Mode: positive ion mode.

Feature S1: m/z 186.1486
#1 83.0498 = 4
#2 84.0451 = 4 C4H6NO+
#3 84.0814 = 2
#4 84.9604 = 3
#5 96.0812 = 3
#6 97.0651 = 2
#7 98.0604 = 6 C5H8NO+
#8 98.0968 = 2
#9 109.0651 = 3
#10 110.0604 = 2
#11 112.0762 = 3
#12 114.0553 = 2
#13 114.0916 = 100 C6H12NO+
#14 126.0551 = 16
#15 126.0915 = 5 C7H12NO+
#16 126.1278 = 51 C8H16N+
#17 127.0389 = 3
#18 127.0756 = 2
#19 128.0706 = 2
#20 138.0548 = 3
#21 140.0706 = 3
#22 144.0657 = 7
#23 154.0497 = 2
#24 168.0648 = 4
#25 168.1017 = 7
#26 168.1383 = 3
#27 172.0604 = 2
#28 186.1486 = 80 C10H20NO2+ (precursor)
Annotation: C10H20NO2+; most likely C10H19NO2 as [M+H]+. No structure assigned. Eluted at 101 s.

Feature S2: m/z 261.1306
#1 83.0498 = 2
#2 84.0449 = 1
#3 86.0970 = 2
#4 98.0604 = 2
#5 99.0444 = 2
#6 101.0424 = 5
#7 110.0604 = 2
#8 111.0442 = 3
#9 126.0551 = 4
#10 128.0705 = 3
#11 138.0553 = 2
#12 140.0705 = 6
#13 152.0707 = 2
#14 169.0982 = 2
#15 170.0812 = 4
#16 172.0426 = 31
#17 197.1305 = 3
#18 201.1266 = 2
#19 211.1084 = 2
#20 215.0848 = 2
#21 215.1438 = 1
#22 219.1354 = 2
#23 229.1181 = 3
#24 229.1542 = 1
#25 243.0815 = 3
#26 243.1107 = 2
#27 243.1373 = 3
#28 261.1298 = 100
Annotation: The ion is C10H22NaO6+. Another ion of the same compound would help confirm this. Eluted at 102 s.

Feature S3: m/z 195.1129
#1 89.0602 = 100
#2 107.0706 = 5
#3 107.0858 = 1
#4 133.0859 = 24
#5 135.0807 = 2
#6 136.0756 = 1
#7 149.0958 = 2
#8 151.0966 = 4
#9 164.0705 = 5 C9H10NO2+
#10 167.0812 = 1
#11 177.0664 = 2
#12 177.1016 = 5 C10H13N2O+
#13 178.0852 = 1
#14 195.1127 = 22 C10H15N2O2+ (precursor)
Annotation: C10H15N2O2+; most likely C10H14N2O2 as [M+H]+. No structure assigned. Eluted at 95 s.
Structure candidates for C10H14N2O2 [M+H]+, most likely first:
- O=C1C2CCCN2C(=O)C2CCCN12, p=11%
- Laccarin, CC(O)=C1C(O)=NC2C1=NCCC2C, p=4%
- none of these, p=85%

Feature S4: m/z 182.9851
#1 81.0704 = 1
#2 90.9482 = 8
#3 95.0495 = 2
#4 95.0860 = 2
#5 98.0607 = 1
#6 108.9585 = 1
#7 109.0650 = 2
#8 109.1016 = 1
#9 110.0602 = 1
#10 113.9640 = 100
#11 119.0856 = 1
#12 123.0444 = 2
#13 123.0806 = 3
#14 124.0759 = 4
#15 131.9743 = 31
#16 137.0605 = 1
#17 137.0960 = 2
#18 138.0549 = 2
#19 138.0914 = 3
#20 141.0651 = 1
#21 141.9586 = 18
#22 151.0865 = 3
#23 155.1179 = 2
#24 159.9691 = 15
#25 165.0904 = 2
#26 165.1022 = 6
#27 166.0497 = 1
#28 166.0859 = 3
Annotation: Likely iron adduct ion: FeC5H7N2O2+. This scan alone may not settle the call. Eluted at 109 s.

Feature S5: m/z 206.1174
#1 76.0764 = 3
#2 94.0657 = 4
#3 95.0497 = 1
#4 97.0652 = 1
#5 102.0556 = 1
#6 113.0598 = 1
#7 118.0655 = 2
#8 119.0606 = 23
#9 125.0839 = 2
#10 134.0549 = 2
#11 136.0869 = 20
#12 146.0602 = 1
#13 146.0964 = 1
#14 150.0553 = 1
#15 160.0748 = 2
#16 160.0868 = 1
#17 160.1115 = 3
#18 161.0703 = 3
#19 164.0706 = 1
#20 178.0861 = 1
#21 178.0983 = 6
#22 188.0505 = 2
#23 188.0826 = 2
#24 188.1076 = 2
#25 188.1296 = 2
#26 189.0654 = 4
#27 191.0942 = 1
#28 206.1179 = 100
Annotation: Tentative composition C12H16NO2+. Eluted at 97 s.

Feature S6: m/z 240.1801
#1 89.0602 = 51 C4H9O2+
#2 98.0605 = 2
#3 99.0446 = 3
#4 107.0709 = 5 C4H11O3+
#5 111.0446 = 2
#6 124.0762 = 3
#7 133.0860 = 30
#8 139.0867 = 2
#9 148.0863 = 2
#10 149.0714 = 3
#11 151.0965 = 5 C6H15O4+
#12 152.0708 = 2
#13 166.0978 = 7
#14 167.0821 = 2
#15 167.1180 = 2
#16 177.1132 = 7 C8H17O4+
#17 180.0648 = 2
#18 180.1022 = 4
#19 181.0973 = 4
#20 182.1180 = 3
#21 188.9727 = 4
#22 195.1231 = 100 C8H19O5+
#23 198.9564 = 3
#24 208.1086 = 10
#25 216.9677 = 10
#26 222.1140 = 4
#27 222.1460 = 6
#28 223.1090 = 6
Annotation: [M+NH4]+ of C10H22O5; best candidate, uncertain: 3,6,9,12-Tetraoxatetradecan-1-ol, CCOCCOCCOCCOCCO. Likely class: Organooxygen compounds. Eluted at 91 s.
Structure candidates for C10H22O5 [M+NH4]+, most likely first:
- 3,6,9,12-Tetraoxatetradecan-1-ol, CCOCCOCCOCCOCCO, p=58%
- 2-[2-[2-(1-ethoxyethoxy)ethoxy]ethoxy]ethanol, CCOC(C)OCCOCCOCCO, p=3%
- none of these, p=39%

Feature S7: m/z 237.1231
#1 93.0704 = 4 C7H9+
#2 105.0705 = 3 C8H9+
#3 107.0860 = 4 C8H11+
#4 119.0861 = 3 C9H11+
#5 120.0806 = 5 C8H10N+
#6 133.1016 = 3
#7 135.0806 = 4
#8 138.0555 = 4 C7H8NO2+
#9 145.1014 = 4
#10 146.0604 = 6 C9H8NO+
#11 149.0964 = 5
#12 159.1171 = 4
#13 164.0702 = 5 C9H10NO2+
#14 173.0968 = 4
#15 174.0553 = 3 C10H8NO2+
#16 177.0891 = 5
#17 177.1278 = 4
#18 191.0821 = 4 C10H11N2O2+
#19 191.1062 = 4
#20 191.1188 = 4 C11H15N2O+
#21 191.1429 = 4
#22 192.1021 = 4 C11H14NO2+
#23 205.0976 = 4 C11H13N2O2+
#24 219.0767 = 8
#25 219.1129 = 18 C12H15N2O2+
#26 219.1392 = 4
#27 220.0947 = 4
#28 237.1246 = 100 C12H17N2O3+ (precursor)
Annotation: C12H17N2O3+; most likely C12H16N2O3 as [M+H]+. No structure assigned. Eluted at 98 s.
Structure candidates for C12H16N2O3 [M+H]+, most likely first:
- Cyclobarbital, CCC1(C2=CCCCC2)C(=O)NC(=O)NC1=O, p=44%
- Hexobarbital, CN1C(=O)NC(=O)C(C)(C2=CCCCC2)C1=O, p=13%
- none of these, p=43%

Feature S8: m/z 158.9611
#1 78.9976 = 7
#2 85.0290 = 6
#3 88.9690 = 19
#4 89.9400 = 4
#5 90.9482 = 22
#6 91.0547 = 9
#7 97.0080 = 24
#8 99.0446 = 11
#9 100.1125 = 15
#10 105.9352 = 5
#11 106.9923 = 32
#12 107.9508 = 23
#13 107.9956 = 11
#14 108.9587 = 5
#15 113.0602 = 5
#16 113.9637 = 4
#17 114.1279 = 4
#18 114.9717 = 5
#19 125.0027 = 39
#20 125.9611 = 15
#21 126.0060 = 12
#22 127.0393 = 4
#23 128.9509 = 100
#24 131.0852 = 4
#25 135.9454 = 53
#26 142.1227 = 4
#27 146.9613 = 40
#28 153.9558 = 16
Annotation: Reads as inorganic or metal-containing ion. Eluted at 89 s.

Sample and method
Source given for the study: environmental samples
Mass spectrometer: Q Exactive
Preparation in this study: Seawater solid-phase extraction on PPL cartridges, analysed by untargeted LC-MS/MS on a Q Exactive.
Material: coastal sea water DOM
Extract: PPL solid-phase extraction
Data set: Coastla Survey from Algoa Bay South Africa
